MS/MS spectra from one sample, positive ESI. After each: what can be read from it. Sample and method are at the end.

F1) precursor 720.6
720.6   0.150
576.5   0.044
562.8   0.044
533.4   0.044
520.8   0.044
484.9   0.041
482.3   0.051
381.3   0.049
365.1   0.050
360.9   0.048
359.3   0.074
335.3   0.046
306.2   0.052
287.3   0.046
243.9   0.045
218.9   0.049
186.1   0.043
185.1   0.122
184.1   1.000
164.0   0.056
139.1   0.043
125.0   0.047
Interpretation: Tentatively the lipid PC O-32:0 (C40H82NO7P, [M+H]+). A better scan would help confirm this. Confidence 0.68. Elutes at 8.6 min.

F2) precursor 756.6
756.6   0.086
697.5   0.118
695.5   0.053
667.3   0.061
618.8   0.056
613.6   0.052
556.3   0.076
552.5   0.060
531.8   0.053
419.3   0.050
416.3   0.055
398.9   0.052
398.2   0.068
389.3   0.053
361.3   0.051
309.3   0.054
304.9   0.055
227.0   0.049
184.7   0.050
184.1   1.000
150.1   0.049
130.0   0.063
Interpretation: Likely formula C42H78NO8P ([M+H]+, ion C42H79NO8P+). Likely class: Glycerophospholipids. A better scan would help confirm this. Confidence 0.90. Elutes at 8.6 min.

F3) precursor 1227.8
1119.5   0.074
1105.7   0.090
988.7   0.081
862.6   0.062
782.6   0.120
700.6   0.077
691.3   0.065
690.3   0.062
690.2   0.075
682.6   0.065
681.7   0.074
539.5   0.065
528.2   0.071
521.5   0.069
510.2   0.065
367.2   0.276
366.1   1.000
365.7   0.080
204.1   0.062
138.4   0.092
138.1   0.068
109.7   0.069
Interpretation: Ion formula probably C60H111N2O23+. A better scan would help confirm this. Confidence 0.72. Elutes at 8.7 min.
Chance of each structure for C60H110N2O23 [M+H]+: GA1 d18:0/28:5, CCCCCCC=CCCCCCCCC(=O)NC(COC1OC(CO)C(OC2OC(CO)C(OC3OC(CO)C(O)C(OC4OC(CO)C(O)C(O)C4O)C3NC(C)=O)C(O)C2O)C(O)C1O)C(O)CCCCCCCCCCCCCCC: 0.05 | GA1 d20:0/14:1, CCCCC=CCCCCCCCC(=O)NC(COC1OC(CO)C(OC2OC(CO)C(OC3OC(CO)C(O)C(OC4OC(CO)C(O)C(O)C4O)C3NC(C)=O)C(O)C2O)C(O)C1O)C(O)CCCCCCCCCCCCCCCCC: 0.05 | GA1 d18:1/16:0, CCCCCCCCCCCCCC=CC(O)C(COC1OC(CO)C(OC2OC(CO)C(OC3OC(CO)C(O)C(OC4OC(CO)C(O)C(O)C4O)C3NC(C)=O)C(O)C2O)C(O)C1O)NC(=O)CCCCCCCCCCCCCCC: 0.04 | Gb4Cer d18:1/16:0, CCCCCCCCCCCCCC=CC(O)C(COC1OC(CO)C(OC2OC(CO)C(OC3OC(CO)C(O)C(OC4OC(CO)C(O)C(O)C4NC(C)=O)C3O)C(O)C2O)C(O)C1O)NC(=O)CCCCCCCCCCCCCCC: 0.04 | GA1 d18:0/32:6, CCCCCCCCCC=CCCCCC(=O)NC(COC1OC(CO)C(OC2OC(CO)C(OC3OC(CO)C(O)C(OC4OC(CO)C(O)C(O)C4O)C3NC(C)=O)C(O)C2O)C(O)C1O)C(O)CCCCCCCCCCCCCCC: 0.04 | none of these: 0.78

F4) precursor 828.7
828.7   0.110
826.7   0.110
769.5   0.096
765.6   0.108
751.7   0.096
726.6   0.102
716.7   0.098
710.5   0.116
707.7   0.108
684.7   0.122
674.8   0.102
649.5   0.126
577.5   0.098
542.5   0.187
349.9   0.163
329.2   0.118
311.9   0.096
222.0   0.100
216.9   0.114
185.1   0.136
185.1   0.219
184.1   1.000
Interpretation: Ion formula probably C48H95NO7P+. A better scan would help confirm this. Elutes at 8.9 min.

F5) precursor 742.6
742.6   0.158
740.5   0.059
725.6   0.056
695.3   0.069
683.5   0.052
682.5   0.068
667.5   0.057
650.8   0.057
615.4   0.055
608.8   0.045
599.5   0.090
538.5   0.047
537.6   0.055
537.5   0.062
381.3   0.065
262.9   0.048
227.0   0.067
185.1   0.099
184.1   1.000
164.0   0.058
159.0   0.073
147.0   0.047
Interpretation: Composition C40H82NNaO7P+; not identified further. Likely class: Glycerophospholipids. This ion alone may not settle the call. Confidence 0.97. Elutes at 8.9 min.

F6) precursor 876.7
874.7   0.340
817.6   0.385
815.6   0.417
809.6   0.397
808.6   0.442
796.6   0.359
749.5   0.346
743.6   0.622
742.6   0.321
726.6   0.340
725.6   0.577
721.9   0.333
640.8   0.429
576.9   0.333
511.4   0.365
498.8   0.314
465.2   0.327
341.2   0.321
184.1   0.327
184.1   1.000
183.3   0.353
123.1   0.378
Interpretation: Ion formula probably C50H96NNaO7P+. This ion alone may not settle the call. Elutes at 8.9 min.

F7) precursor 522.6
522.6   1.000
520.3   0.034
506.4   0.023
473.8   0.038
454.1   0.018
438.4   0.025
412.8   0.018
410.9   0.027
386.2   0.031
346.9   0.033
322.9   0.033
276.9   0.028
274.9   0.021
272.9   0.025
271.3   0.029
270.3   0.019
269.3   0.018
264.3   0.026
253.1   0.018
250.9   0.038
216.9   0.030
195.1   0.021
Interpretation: Ion formula probably C36H76N+. A better scan would help confirm this. Elutes at 9.0 min.

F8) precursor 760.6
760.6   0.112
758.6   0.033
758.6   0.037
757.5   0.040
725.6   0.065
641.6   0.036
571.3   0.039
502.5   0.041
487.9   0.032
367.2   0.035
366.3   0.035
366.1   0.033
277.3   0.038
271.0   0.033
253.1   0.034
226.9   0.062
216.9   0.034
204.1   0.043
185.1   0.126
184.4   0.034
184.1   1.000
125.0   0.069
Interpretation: Tentatively the lipid PC 34:1 (C42H82NO8P, [M+H]+). A better scan would help confirm this. Confidence 0.69. Elutes at 9.0 min.

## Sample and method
Source: Homo sapiens
Acquired on: maXis
Preparation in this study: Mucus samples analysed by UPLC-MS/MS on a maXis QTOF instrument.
Material: lung mucus (sputum)
Data set: CF sinusitis samples
